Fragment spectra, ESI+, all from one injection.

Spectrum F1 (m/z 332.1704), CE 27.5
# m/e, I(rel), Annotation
85.029, 100, C4H5O2+
107.049, 51, C7H7O+
219.101, 37, C13H15O3+
145.050, 33, C6H9O4+
135.081, 25, C9H11O+
97.029, 23, C5H5O2+
180.086, 22, 
127.039, 21, C6H7O3+
261.112, 17, C15H17O4+ (loss of H9NO3)
163.060, 11, C6H11O5+
Tentatively OCCCc1ccc(OC2OC(CO)C(O)C(O)C2O)cc1 or a related isomer (C15H22O7, [M+NH4]+). Estimated probability 0.52.
Structure candidates for C15H22O7 [M+NH4]+, most likely first: OCCCc1ccc(OC2OC(CO)C(O)C(O)C2O)cc1 (0.24) | OCC1OC(OCCCc2ccc(O)cc2)C(O)C(O)C1O (0.04) | not listed (0.72)

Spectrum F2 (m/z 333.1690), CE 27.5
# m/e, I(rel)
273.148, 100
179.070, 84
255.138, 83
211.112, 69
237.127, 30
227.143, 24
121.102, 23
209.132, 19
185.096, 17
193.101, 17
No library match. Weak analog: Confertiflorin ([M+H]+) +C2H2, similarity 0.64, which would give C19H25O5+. Formula candidates: C19H25O5+ 0.44. Precursor loses C2H4O2 to 273.148. Small ions: 121.102 C9H13+.

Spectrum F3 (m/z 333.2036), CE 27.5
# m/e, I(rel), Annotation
333.204, 100, C18H30NaO4+ precursor
119.086, 4, C9H11+
93.070, 1, C7H9+
81.071, 1, C6H9+
67.055, 1, C5H7+
109.029, 1, C6H5O2+
121.101, 1, C9H13+
135.117, 1, C10H15+
91.054, 1, C7H7+
105.071, 1, C8H9+
Best ion formula, uncertain: C18H30NaO4+. Estimated probability 0.66.

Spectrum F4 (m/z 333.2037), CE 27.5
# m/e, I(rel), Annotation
333.203, 100, C18H30NaO4+ precursor
109.029, 7, C6H5O2+
81.034, 2, C5H5O+
81.071, 2, C6H9+
269.105, 2, 
255.137, 2, 
127.039, 2, C6H7O3+
131.085, 1, C10H11+
91.055, 1, C7H7+
95.086, 1, C7H11+
Best ion formula, uncertain: C18H30NaO4+. Estimated probability 0.51.

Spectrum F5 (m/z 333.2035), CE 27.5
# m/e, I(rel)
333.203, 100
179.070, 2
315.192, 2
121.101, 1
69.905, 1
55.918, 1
C18H30NaO4+; most likely C18H30O4 as [M+Na]+. No structure assigned.

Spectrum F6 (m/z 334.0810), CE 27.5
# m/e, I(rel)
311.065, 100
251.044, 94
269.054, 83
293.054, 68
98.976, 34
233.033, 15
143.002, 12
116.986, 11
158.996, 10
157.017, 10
Likely calcium adduct ion: CaC11H20NO8+. Estimated probability 0.66.

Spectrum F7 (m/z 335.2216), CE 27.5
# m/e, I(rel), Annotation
317.210, 100, 
335.221, 90, C20H31O4+ precursor
299.201, 79, C20H27O2+ (loss of 2 H2O)
119.086, 54, C9H11+
211.112, 47, 
121.101, 40, C9H13+
121.065, 39, C8H9O+
183.117, 38, C14H15+
229.122, 37, 
135.117, 36, C10H15+
The ion is C20H31O4+. Estimated probability 1.00.

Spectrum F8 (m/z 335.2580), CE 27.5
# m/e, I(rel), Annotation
335.258, 100, C21H35O3+ precursor
81.071, 39, C6H9+
95.086, 32, C7H11+
67.055, 30, C5H7+
93.070, 22, C7H9+
107.086, 18, C8H11+
79.055, 16, C6H7+
109.102, 13, C8H13+
57.035, 12, C3H5O+
121.101, 11, C9H13+
Tentatively the lipid MG 18:3 (C21H36O4, [M+H-H2O]+). Estimated probability 0.60.

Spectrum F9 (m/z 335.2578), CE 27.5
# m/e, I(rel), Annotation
335.258, 100, C21H35O3+ precursor
81.071, 37, C6H9+
95.086, 29, C7H11+
67.055, 29, C5H7+
93.070, 21, C7H9+
79.055, 17, C6H7+
109.102, 16, C8H13+
107.086, 14, C8H11+
121.101, 13, C9H13+
135.117, 11, C10H15+
Tentatively the lipid MG 18:3 (C21H36O4, [M+H-H2O]+). Estimated probability 0.60.

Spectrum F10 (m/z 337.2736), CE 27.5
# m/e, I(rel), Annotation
337.273, 100, C21H37O3+ precursor
81.071, 39, C6H9+
67.055, 36, C5H7+
95.086, 26, C7H11+
69.071, 26, C5H9+
55.055, 16, C4H7+
57.034, 15, C3H5O+
109.101, 12, C8H13+
83.086, 11, C6H11+
79.055, 9, C6H7+
Probably MG 18:2, C21H38O4, as [M+H-H2O]+. Estimated probability 0.70.

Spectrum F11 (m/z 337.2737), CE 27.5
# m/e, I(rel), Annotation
337.274, 100, C21H37O3+ precursor
81.071, 52, C6H9+
67.055, 51, C5H7+
95.086, 40, C7H11+
69.071, 28, C5H9+
55.055, 24, C4H7+
109.102, 18, C8H13+
57.034, 17, C3H5O+
93.071, 16, C7H9+
83.086, 14, C6H11+
Probably MG 18:2, C21H38O4, as [M+H-H2O]+. Estimated probability 0.70.

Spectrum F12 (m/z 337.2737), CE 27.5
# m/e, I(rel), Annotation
337.274, 100, C21H37O3+ precursor
81.071, 41, C6H9+
67.055, 40, C5H7+
95.086, 37, C7H11+
69.071, 23, C5H9+
109.102, 16, C8H13+
57.034, 16, C3H5O+
55.055, 16, C4H7+
83.086, 13, C6H11+
93.070, 12, C7H9+
Probably MG 18:2, C21H38O4, as [M+H-H2O]+. Estimated probability 0.70.

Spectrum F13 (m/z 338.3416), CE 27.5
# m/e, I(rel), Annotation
256.263, 100, C16H34NO+ (loss of C6H10)
338.341, 71, C22H44NO+ precursor
88.077, 8, C4H10NO+
102.092, 5, C5H12NO+
83.086, 4, C6H11+
55.055, 3, 
[M+H]+ of C22H43NO; probably N-cyclohexylhexadecanamide, CCCCCCCCCCCCCCCC(=O)NC1CCCCC1 or a near isomer. Likely class: Fatty Acyls. Estimated probability 0.74.
Structure candidates for C22H43NO [M+H]+, most likely first: N-cyclohexylhexadecanamide, CCCCCCCCCCCCCCCC(=O)NC1CCCCC1 (0.74) | not listed (0.26)

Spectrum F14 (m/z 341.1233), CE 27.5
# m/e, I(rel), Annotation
137.060, 100, C8H9O2+
147.044, 50, C9H7O2+
69.034, 45, C4H5O+
127.039, 38, C6H7O3+
179.070, 34, C10H11O3+
151.075, 29, C9H11O2+
85.029, 26, C4H5O2+
163.075, 23, C10H11O2+
119.049, 18, C8H7O+
97.029, 18, C5H5O2+
Tentatively COc1cc(C2OC3OC(CO)C(O)C(O)C3OC2CO)ccc1O or a related isomer (C16H22O9, [M+H-H2O]+). Estimated probability 0.50.

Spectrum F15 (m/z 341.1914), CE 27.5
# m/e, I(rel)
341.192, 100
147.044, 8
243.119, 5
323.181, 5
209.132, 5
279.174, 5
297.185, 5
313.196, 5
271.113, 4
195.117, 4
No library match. No formula scored well. Precursor loses H2O to 323.181, CO to 313.196.

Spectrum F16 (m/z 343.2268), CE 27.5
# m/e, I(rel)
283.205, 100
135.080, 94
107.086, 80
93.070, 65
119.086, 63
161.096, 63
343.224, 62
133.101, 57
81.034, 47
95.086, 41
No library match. No formula scored well. Precursor loses C2H4O2 to 283.205. Small ions: 135.080 C9H11O+, 133.101 C10H13+, 119.086 C9H11+, 95.086 C7H11+, 93.070 C7H9+, 81.034 C5H5O+.

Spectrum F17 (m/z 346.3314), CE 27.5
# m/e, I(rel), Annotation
346.331, 100, C20H44NO3+ precursor
284.295, 70, C18H38NO+ (loss of C2H6O2)
88.076, 27, C4H10NO+
102.092, 13, C5H12NO+
70.066, 9, C4H8N+
328.321, 4, C20H42NO2+ (loss of H2O)
57.071, 4, C4H9+
71.086, 2, 
Tentatively 2-[2-(2-hydroxyethoxy)ethyl-tetradecylamino]ethanol, CCCCCCCCCCCCCCN(CCO)CCOCCO or a related isomer (C20H43NO3, [M+H]+). Estimated probability 0.54.
Structure candidates for C20H43NO3 [M+H]+, most likely first: 2-[2-(2-hydroxyethoxy)ethyl-tetradecylamino]ethanol, CCCCCCCCCCCCCCN(CCO)CCOCCO (0.54) | not listed (0.46)

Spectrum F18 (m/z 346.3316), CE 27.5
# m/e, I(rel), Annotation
346.331, 100, C20H44NO3+ precursor
284.295, 72, C18H38NO+ (loss of C2H6O2)
88.076, 23, C4H10NO+
102.092, 16, C5H12NO+
70.066, 9, C4H8N+
328.321, 6, C20H42NO2+ (loss of H2O)
57.071, 4, C4H9+
71.086, 3, 
85.102, 2, 
Tentatively 2-[2-(2-hydroxyethoxy)ethyl-tetradecylamino]ethanol, CCCCCCCCCCCCCCN(CCO)CCOCCO or a related isomer (C20H43NO3, [M+H]+). Estimated probability 0.54.
Structure candidates for C20H43NO3 [M+H]+, most likely first: 2-[2-(2-hydroxyethoxy)ethyl-tetradecylamino]ethanol, CCCCCCCCCCCCCCN(CCO)CCOCCO (0.54) | not listed (0.46)

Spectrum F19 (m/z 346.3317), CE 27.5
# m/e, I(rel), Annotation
346.332, 100, C20H44NO3+ precursor
284.295, 73, C18H38NO+ (loss of C2H6O2)
88.076, 25, C4H10NO+
102.092, 14, C5H12NO+
70.066, 9, C4H8N+
57.071, 4, C4H9+
328.322, 3, C20H42NO2+ (loss of H2O)
71.086, 3, 
85.102, 2, 
132.102, 1, 
Tentatively 2-[2-(2-hydroxyethoxy)ethyl-tetradecylamino]ethanol, CCCCCCCCCCCCCCN(CCO)CCOCCO or a related isomer (C20H43NO3, [M+H]+). Estimated probability 0.54.
Structure candidates for C20H43NO3 [M+H]+, most likely first: 2-[2-(2-hydroxyethoxy)ethyl-tetradecylamino]ethanol, CCCCCCCCCCCCCCN(CCO)CCOCCO (0.54) | not listed (0.46)

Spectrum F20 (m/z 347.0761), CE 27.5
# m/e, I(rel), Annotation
347.076, 100, C17H15O8+ precursor
332.052, 82, C16H12O8+•
157.101, 23, 
167.034, 12, C8H7O4+
105.034, 9, C7H5O+
181.101, 8, C14H13+
155.086, 7, C12H11+
197.133, 7, 
169.101, 7, C13H13+
311.202, 7, 
Tentatively Myricetin 7,4'-dimethyl ether, COc1cc(O)c2c(=O)c(O)c(-c3cc(O)c(OC)c(O)c3)oc2c1 or a related isomer (C17H14O8, [M+H]+). Estimated probability 0.51.
Structure candidates for C17H14O8 [M+H]+, most likely first: Myricetin 7,4'-dimethyl ether, COc1cc(O)c2c(=O)c(O)c(-c3cc(O)c(OC)c(O)c3)oc2c1 (0.07) | COc1cc(O)c2c(=O)c(OC)c(-c3cc(O)c(O)c(O)c3)oc2c1 (0.06) | not listed (0.87)

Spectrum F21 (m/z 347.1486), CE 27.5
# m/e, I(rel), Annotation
147.044, 100, C9H7O2+
131.049, 93, C9H7O+
137.060, 89, C8H9O2+
175.075, 54, C11H11O2+
163.075, 41, C10H11O2+
193.086, 40, C11H13O3+
147.080, 22, C10H11O+
151.075, 18, C9H11O2+
299.127, 17, 
317.138, 17, C18H21O5+ (loss of CH2O)
C19H23O6+; most likely C19H22O6 as [M+H]+. No structure assigned. Estimated probability 0.81.
Structure candidates, most likely first: COc1cc(C2Oc3cc(CCCO)ccc3OC2CO)ccc1O as [M+H]+ (0.29) | Cedrusin, COc1cc(C2Oc3c(O)cc(CCCO)cc3C2CO)ccc1O as [M+H]+ (0.06) | COc1cc(C(O)C(CO)Oc2ccc(CCCO)cc2O)ccc1O as [M+H-H2O]+ (0.06) | not listed (0.59)

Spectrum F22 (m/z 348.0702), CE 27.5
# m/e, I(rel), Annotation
136.062, 100, C5H6N5+ protonated adenine
348.071, 16, C10H15N5O7P+ precursor
97.029, 9, C5H5O2+
168.065, 6, 
150.055, 4, 
186.076, 4, 
Likely adenosine 5'-monophosphate, Nc1ncnc2c1ncn2C1OC(COP(=O)(O)O)C(O)C1O (C10H14N5O7P, [M+H]+). Likely class: Purine nucleotides. Estimated probability 0.78.
Structure candidates for C10H14N5O7P [M+H]+, most likely first: adenosine 5'-monophosphate, Nc1ncnc2c1ncn2C1OC(COP(=O)(O)O)C(O)C1O (0.78) | 2'-Adenylic acid, Nc1ncnc2c1ncn2C1OC(CO)C(O)C1OP(=O)(O)O (0.05) | 3'-AMP, Nc1ncnc2c1ncn2C1OC(CO)C(OP(=O)(O)O)C1O (0.04) | 7-(5-O-phosphono-ribofuranosyl)-7H-purin-2-amine, N=c1nc2ncn(C3OC(COP(=O)(O)O)C(O)C3O)c2c[nH]1 (0.03) | not listed (0.10)

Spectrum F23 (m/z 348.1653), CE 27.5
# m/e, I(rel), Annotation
151.075, 100, C9H11O2+
85.029, 19, C4H5O2+
169.086, 17, C9H13O3+
119.050, 8, C8H7O+
123.044, 7, C7H7O2+
97.029, 5, C5H5O2+
127.039, 4, 
91.055, 2, 
[M+NH4]+ of C15H22O8; probably COc1cc(CCO)ccc1OC1OC(CO)C(O)C(O)C1O or a near isomer. Likely class: Organooxygen compounds. Estimated probability 0.79.
Structure candidates for C15H22O8 [M+NH4]+, most likely first: COc1cc(CCO)ccc1OC1OC(CO)C(O)C(O)C1O (0.12) | COc1cc(CCOC2OC(CO)C(O)C(O)C2O)ccc1O (0.08) | COc1ccc(CCO)cc1OC1OC(CO)C(O)C(O)C1O (in silico) (0.03) | not listed (0.77)

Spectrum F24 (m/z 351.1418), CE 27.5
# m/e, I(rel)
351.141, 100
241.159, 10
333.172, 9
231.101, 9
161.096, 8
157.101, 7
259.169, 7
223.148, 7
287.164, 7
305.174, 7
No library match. No formula scored well. Small ions: 157.101 C12H13+.

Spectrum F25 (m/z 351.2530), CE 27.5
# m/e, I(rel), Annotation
351.252, 100, C21H35O4+ precursor
259.205, 41, C18H27O+ (loss of C3H8O3)
93.070, 36, C7H9+
107.086, 34, C8H11+
135.117, 25, C10H15+
79.055, 24, C6H7+
105.070, 23, C8H9+
133.101, 23, C10H13+
81.071, 22, C6H9+
119.085, 22, C9H11+
C21H35O4+; most likely C21H34O4 as [M+H]+. No structure assigned. Estimated probability 0.93.

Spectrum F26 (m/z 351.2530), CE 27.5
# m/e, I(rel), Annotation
351.252, 100, C21H35O4+ precursor
259.206, 52, C18H27O+ (loss of C3H8O3)
93.070, 51, C7H9+
147.117, 38, C11H15+
133.101, 36, C10H13+
119.086, 35, C9H11+
105.070, 34, C8H9+
107.086, 31, C8H11+
121.101, 31, C9H13+
81.071, 31, C6H9+
C21H35O4+; most likely C21H34O4 as [M+H]+. No structure assigned. Estimated probability 0.93.

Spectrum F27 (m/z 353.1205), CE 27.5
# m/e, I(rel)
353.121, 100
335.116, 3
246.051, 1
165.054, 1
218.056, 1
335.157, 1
Best ion formula, uncertain: C15H22NaO8+.

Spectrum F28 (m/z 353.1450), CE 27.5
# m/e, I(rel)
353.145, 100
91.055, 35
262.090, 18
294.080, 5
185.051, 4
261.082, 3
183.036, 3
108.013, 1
Best structure, with high confidence: Benzyltriphenylphosphonium, c1ccc(C[P+](c2ccccc2)(c2ccccc2)c2ccccc2)cc1 (C25H22P, [M]+).

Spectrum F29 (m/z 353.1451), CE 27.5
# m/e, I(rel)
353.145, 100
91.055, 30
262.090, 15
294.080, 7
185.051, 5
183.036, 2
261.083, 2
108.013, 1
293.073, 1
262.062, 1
Best structure, with high confidence: Benzyltriphenylphosphonium, c1ccc(C[P+](c2ccccc2)(c2ccccc2)c2ccccc2)cc1 (C25H22P, [M]+).

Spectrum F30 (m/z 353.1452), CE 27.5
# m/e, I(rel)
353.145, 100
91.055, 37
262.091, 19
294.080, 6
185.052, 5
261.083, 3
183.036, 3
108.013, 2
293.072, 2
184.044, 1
Best structure, with high confidence: Benzyltriphenylphosphonium, c1ccc(C[P+](c2ccccc2)(c2ccccc2)c2ccccc2)cc1 (C25H22P, [M]+).

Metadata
Study organism: Taxus wallichiana var. chinensis
MS platform: Q Exactive
Project: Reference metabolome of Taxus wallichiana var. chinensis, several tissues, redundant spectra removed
